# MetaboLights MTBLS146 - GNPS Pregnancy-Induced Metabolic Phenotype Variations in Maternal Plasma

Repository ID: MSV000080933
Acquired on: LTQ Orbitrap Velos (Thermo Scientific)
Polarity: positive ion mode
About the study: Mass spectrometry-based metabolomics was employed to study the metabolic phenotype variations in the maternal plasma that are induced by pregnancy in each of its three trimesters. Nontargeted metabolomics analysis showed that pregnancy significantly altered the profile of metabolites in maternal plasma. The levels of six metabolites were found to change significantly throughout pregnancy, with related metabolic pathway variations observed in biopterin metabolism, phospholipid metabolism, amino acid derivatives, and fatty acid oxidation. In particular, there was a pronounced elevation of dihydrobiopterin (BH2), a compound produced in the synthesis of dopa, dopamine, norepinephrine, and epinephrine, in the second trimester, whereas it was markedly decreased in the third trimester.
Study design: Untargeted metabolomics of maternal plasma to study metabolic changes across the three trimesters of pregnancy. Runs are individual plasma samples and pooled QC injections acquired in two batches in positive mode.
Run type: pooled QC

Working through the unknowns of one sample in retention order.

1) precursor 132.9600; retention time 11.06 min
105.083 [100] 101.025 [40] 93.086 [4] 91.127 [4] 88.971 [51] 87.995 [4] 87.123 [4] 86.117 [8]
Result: Reads as inorganic or metal-containing ion. This scan alone may not settle the call. Estimated probability 0.78.

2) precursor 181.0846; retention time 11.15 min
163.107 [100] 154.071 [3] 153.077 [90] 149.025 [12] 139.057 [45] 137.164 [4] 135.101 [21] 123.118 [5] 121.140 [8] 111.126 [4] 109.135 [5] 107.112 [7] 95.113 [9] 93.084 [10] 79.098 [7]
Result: Best ion formula, uncertain: C10H13O3+. This scan alone may not settle the call. Much of the strong signal is not assigned to this ion.

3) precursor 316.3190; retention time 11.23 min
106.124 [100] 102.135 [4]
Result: Best ion formula, uncertain: C19H42NO2+. This scan alone may not settle the call. Much of the strong signal is not assigned to this ion.

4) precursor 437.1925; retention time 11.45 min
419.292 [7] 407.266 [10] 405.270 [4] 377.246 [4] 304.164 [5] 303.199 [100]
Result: Best ion formula, uncertain: C24H30NaO6+. This ion alone may not settle the call. Much of the strong signal is not assigned to this ion.

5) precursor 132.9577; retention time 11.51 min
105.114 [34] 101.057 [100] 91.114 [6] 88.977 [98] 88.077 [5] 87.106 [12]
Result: Reads as inorganic or metal-containing ion. This scan alone may not settle the call. Estimated probability 0.69.

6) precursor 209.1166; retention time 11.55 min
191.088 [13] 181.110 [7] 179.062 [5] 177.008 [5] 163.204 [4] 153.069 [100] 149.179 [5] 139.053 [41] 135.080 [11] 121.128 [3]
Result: Best ion formula, uncertain: C12H17O3+. This scan alone may not settle the call.

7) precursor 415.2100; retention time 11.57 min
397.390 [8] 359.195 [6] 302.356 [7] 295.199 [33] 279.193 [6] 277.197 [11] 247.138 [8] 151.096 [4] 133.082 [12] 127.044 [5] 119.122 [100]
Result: Best ion formula, uncertain: C24H31O6+. This scan alone may not settle the call. Much of the strong signal is not assigned to this ion.

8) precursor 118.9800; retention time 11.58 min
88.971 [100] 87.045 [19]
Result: Reads as inorganic or metal-containing ion. This scan alone may not settle the call. Estimated probability 0.78.

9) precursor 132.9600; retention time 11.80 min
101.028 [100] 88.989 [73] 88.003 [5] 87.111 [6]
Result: Reads as inorganic or metal-containing ion. This scan alone may not settle the call. Estimated probability 0.78.

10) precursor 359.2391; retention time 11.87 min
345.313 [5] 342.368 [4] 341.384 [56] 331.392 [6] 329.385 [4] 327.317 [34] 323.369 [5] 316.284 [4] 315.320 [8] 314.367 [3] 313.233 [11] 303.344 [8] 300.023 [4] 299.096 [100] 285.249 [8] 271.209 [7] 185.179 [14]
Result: Reads as siloxane background ion. This scan alone may not settle the call. Estimated probability 0.93.

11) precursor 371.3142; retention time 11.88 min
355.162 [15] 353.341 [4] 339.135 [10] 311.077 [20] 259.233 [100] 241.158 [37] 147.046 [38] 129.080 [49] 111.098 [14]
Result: Best ion formula, uncertain: C22H43O4+. This scan alone may not settle the call. Much of the strong signal is not assigned to this ion.

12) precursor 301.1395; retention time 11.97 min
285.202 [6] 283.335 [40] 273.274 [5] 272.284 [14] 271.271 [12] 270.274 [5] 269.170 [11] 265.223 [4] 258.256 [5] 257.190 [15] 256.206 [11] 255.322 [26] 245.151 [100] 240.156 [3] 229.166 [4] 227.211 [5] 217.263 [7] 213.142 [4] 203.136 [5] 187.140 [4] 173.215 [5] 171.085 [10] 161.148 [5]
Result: Best ion formula, uncertain: C16H22NaO4+. This ion alone may not settle the call. Much of the strong signal is not assigned to this ion.

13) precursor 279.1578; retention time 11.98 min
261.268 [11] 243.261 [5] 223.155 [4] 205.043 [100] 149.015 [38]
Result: Composition C16H23O4+; not identified further. This scan alone may not settle the call. Much of the strong signal is not assigned to this ion.

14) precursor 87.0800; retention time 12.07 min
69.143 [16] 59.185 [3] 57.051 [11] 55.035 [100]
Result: Composition C5H11O+; not identified further. This scan alone may not settle the call. Much of the strong signal is not assigned to this ion.

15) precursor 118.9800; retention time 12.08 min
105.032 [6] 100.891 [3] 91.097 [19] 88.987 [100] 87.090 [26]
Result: Reads as inorganic or metal-containing ion. This scan alone may not settle the call. Estimated probability 0.78.

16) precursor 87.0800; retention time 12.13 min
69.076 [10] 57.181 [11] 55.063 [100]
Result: Best ion formula, uncertain: C5H11O+. This scan alone may not settle the call. Much of the strong signal is not assigned to this ion.
